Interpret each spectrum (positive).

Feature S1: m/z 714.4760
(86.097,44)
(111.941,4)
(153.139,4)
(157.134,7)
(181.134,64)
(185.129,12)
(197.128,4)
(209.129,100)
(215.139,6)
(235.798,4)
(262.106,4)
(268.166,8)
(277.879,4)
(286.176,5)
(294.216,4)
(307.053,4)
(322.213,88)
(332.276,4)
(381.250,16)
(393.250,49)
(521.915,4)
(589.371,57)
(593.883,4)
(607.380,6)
Small ions: 157.134 C8H17N2O+, 86.097 C5H12N+. Possible markers: 86.097 (leucine or isoleucine immonium). Formula: undetermined. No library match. Retention time: 12.5 min.

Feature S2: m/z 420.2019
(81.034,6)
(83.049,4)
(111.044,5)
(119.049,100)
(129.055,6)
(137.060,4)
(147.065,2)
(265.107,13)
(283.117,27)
Likely formula C22H26O7 ([M+NH4]+, ion C22H30NO7+). (p = 0.89). Retention time: 12.5 min.
Peaks:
m/z 81.034 C5H5O+
m/z 111.044 C6H7O2+
m/z 119.049 C8H7O+
m/z 129.055 C6H9O3+
m/z 137.060 C8H9O2+
m/z 265.107 C14H17O5+
m/z 283.117 C14H19O6+

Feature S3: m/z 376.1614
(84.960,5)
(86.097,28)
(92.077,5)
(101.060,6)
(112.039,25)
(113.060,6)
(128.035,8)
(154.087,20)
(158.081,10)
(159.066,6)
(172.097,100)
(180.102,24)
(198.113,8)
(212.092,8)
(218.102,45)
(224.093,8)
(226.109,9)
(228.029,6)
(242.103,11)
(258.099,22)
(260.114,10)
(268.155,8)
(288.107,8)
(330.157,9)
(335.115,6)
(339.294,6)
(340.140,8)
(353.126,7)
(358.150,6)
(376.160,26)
Tentative composition C16H26NO9+. (p = 0.52). Retention time: 8.3 min.
Chance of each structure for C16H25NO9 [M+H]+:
CC(=O)OCC1OC(OC(C)=O)C(N(C)C)C(OC(C)=O)C1OC(C)=O 0.14
not listed 0.86
Peaks:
m/z 86.097 C5H12N+
m/z 101.060 C5H9O2+
m/z 112.039 C5H6NO2+
m/z 113.060 C6H9O2+
m/z 128.035 C5H6NO3+
m/z 154.087 C8H12NO2+
m/z 158.081 C7H12NO3+
m/z 159.066 C7H11O4+
m/z 172.097 C8H14NO3+
m/z 180.102 C10H14NO2+
m/z 198.113 C10H16NO3+
m/z 212.092 C10H14NO4+
m/z 218.102 C9H16NO5+
m/z 226.109 C11H16NO4+
m/z 242.103 C11H16NO5+
m/z 258.099 C11H16NO6+
m/z 260.114 C11H18NO6+
m/z 268.155 C14H22NO4+
m/z 288.107 C12H18NO7+ (loss of C4H8O2)
m/z 330.157 C15H24NO7+ (loss of CH2O2)
m/z 340.140 C16H22NO7+ (loss of 2 H2O)
m/z 358.150 C16H24NO8+ (loss of H2O)
m/z 376.160 C16H26NO9+ precursor

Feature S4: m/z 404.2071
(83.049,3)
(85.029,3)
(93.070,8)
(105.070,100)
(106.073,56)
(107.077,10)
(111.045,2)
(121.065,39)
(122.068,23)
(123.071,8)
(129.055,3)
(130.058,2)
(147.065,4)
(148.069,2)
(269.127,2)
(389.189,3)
Likely formula C22H26O6 ([M+NH4]+, ion C22H30NO6+). (p = 0.73). Retention time: 13.3 min.
Chance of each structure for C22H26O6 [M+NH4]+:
Cc1ccc(C2OC3COC(c4ccc(C)cc4)OC3C(C(O)CO)O2)cc1 0.38
Cc1ccccc1C1(C)OC2COC(c3ccccc3)OC2C(C(O)CO)O1 0.07
Cc1ccc(C2OCC(C(O)C(O)C3COC(c4ccc(C)cc4)O3)O2)cc1 0.06
Cc1ccc(C2OCC(C3OC(c4ccc(C)cc4)OC3C(O)CO)O2)cc1 0.05
Cc1ccccc1C1OC2COC(c3ccccc3C)OC2C(C(O)CO)O1 0.03
not listed 0.41
Peaks:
m/z 93.070 C7H9+
m/z 105.070 C8H9+
m/z 121.065 C8H9O+
m/z 147.065 C6H11O4+

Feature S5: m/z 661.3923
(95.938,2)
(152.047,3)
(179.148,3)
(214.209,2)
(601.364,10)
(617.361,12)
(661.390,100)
Tentative composition C31H54N6NaO8+. This ion alone may not settle the call. Retention time: 12.3 min.

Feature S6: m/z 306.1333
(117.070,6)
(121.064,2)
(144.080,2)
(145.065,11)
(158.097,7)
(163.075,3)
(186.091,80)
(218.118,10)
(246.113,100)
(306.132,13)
Likely formula C16H19NO5 ([M+H]+, ion C16H20NO5+). Likely class: Carboxylic acids and derivatives. (p = 0.83). Retention time: 12.0 min.
Chance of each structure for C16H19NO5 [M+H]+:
COC(=O)C1CCC(=O)N1C(Cc1ccccc1)C(=O)OC (in silico) 0.11
not listed 0.89
Peaks:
m/z 117.070 C9H9+
m/z 145.065 C10H9O+
m/z 158.097 C11H12N+
m/z 186.091 C12H12NO+
m/z 218.118 C13H16NO2+ (loss of C3H4O3)
m/z 246.113 C14H16NO3+ (loss of C2H4O2)
m/z 306.132 C16H20NO5+ precursor

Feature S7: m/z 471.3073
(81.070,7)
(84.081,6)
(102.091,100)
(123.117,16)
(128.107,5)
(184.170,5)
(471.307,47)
Tentative composition C24H43N2O7+. (p = 0.80). Retention time: 11.5 min.
Peaks:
m/z 81.070 C6H9+
m/z 84.081 C5H10N+
m/z 102.091 C5H12NO+
m/z 123.117 C9H15+
m/z 128.107 C7H14NO+
m/z 184.170 C11H22NO+
m/z 471.307 C24H43N2O7+ precursor

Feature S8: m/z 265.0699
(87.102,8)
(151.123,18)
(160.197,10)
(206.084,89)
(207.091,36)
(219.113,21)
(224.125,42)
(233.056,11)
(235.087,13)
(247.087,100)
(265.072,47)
The ion is C12H10N4NaO2+. This ion alone may not settle the call. Retention time: 8.1 min.

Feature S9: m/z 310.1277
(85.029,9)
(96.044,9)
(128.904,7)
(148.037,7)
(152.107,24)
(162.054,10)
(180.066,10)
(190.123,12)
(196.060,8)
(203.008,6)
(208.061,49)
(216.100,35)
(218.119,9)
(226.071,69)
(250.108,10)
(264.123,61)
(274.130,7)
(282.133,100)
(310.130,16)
Tentative composition C15H20NO6+. (p = 0.70). Retention time: 8.4 min.
Peaks:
m/z 85.029 C4H5O2+
m/z 96.044 C5H6NO+
m/z 152.107 C9H14NO+
m/z 180.066 C9H10NO3+
m/z 190.123 C12H16NO+
m/z 196.060 C9H10NO4+
m/z 208.061 C10H10NO4+
m/z 218.119 C13H16NO2+ (loss of C2H4O4)
m/z 226.071 C10H12NO5+ (loss of C5H8O)
m/z 250.108 C13H16NO4+ (loss of C2H4O2)
m/z 264.123 C14H18NO4+ (loss of CH2O2)
m/z 282.133 C14H20NO5+ (loss of CO)
m/z 310.130 C15H20NO6+ precursor

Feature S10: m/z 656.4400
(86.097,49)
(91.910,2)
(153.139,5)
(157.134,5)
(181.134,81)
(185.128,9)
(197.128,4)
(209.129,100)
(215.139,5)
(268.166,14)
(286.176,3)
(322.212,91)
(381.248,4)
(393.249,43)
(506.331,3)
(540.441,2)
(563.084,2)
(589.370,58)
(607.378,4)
Likely formula C31H54N6O8 ([M+NH4]+, ion C31H58N7O8+). (p = 0.71). Retention time: 12.3 min.
Peaks:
m/z 86.097 C5H12N+
m/z 153.139 C9H17N2+
m/z 157.134 C8H17N2O+
m/z 181.134 C10H17N2O+
m/z 185.128 C9H17N2O2+
m/z 209.129 C11H17N2O2+
m/z 215.139 C10H19N2O3+
m/z 268.166 C13H22N3O3+
m/z 322.212 C17H28N3O3+
m/z 589.370 C30H49N6O6+ (loss of CH9NO2)

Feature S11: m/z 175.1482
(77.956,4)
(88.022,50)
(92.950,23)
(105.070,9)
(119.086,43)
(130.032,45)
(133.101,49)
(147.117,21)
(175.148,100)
The ion is C13H19+. This ion alone may not settle the call. (p = 0.98). Retention time: 9.7 min.
Peaks:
m/z 105.070 C8H9+ (loss of C5H10)
m/z 119.086 C9H11+ (loss of C4H8)
m/z 133.101 C10H13+ (loss of C3H6)
m/z 147.117 C11H15+ (loss of C2H4)
m/z 175.148 C13H19+ precursor

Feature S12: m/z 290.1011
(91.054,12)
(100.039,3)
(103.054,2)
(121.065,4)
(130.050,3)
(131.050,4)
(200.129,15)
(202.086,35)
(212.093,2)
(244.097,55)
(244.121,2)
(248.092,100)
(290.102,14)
Neutral losses: CH2O2 to 244.097. Ranked ion formulas (unconfirmed): C15H16NO5+ 0.72. If right, neutral C15H15NO5, [M+H]+. Assuming C15H16NO5+: peaks explained: 248.092 C13H14NO4+, 244.097 C14H14NO3+, 202.086 C12H12NO2+, 131.050 C9H7O+, 121.065 C8H9O+, 91.054 C7H7+. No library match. Retention time: 8.4 min.

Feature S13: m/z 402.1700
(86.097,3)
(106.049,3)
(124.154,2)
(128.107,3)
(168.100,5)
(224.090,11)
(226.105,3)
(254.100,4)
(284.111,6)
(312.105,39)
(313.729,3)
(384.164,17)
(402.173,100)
Small ions: 106.049 C3H8NO3+, 86.097 C5H12N+. Formula: undetermined. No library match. Retention time: 8.4 min.

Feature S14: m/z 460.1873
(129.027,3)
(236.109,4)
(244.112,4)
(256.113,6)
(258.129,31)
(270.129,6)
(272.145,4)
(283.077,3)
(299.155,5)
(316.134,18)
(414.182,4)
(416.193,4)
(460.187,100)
Tentative composition C26H26N3O5+. (p = 0.61). Retention time: 13.4 min.
Peaks:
m/z 244.112 C18H14N+
m/z 256.113 C19H14N+
m/z 258.129 C19H16N+
m/z 270.129 C20H16N+
m/z 272.145 C20H18N+
m/z 283.077 C20H11O2+
m/z 299.155 C21H19N2+
m/z 316.134 C21H18NO2+
m/z 414.182 C25H24N3O3+ (loss of CH2O2)
m/z 460.187 C26H26N3O5+ precursor

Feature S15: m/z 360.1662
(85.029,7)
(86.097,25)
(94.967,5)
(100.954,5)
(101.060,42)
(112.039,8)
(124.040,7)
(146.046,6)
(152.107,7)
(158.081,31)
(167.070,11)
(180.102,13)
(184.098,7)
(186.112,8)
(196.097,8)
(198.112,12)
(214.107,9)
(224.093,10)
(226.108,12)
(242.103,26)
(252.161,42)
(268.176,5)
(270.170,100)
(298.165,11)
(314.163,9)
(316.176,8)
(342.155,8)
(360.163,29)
Likely formula C16H25NO8 ([M+H]+, ion C16H26NO8+). (p = 0.86). Retention time: 8.6 min.
Peaks:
m/z 85.029 C4H5O2+
m/z 86.097 C5H12N+
m/z 101.060 C5H9O2+
m/z 112.039 C5H6NO2+
m/z 124.040 C6H6NO2+
m/z 146.046 C5H8NO4+
m/z 152.107 C9H14NO+
m/z 158.081 C7H12NO3+
m/z 167.070 C9H11O3+
m/z 180.102 C10H14NO2+
m/z 184.098 C9H14NO3+
m/z 186.112 C9H16NO3+
m/z 196.097 C10H14NO3+
m/z 198.112 C10H16NO3+
m/z 214.107 C10H16NO4+
m/z 224.093 C11H14NO4+
m/z 226.108 C11H16NO4+
m/z 242.103 C11H16NO5+
m/z 252.161 C14H22NO3+
m/z 270.170 C14H24NO4+ (loss of C2H2O4)
m/z 298.165 C15H24NO5+ (loss of CH2O3)
m/z 316.176 C15H26NO6+ (loss of CO2)
m/z 342.155 C16H24NO7+ (loss of H2O)
m/z 360.163 C16H26NO8+ precursor

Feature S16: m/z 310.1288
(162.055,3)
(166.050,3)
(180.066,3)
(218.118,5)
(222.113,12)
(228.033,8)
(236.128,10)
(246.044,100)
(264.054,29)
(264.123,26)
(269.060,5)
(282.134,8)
Tentative composition C15H20NO6+. Some main peaks are unassigned, so the spectrum may be mixed. Retention time: 9.4 min.

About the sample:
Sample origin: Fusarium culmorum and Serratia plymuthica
MS platform: Q-Exactive
Preparation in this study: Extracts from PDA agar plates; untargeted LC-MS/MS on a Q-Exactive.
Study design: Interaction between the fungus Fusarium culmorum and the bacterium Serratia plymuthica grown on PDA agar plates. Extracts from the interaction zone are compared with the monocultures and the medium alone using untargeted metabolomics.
Sample: treatment: co-culture interaction zone; medium: PDA agar
Title: Fusarium - Serratia Interaction
MassIVE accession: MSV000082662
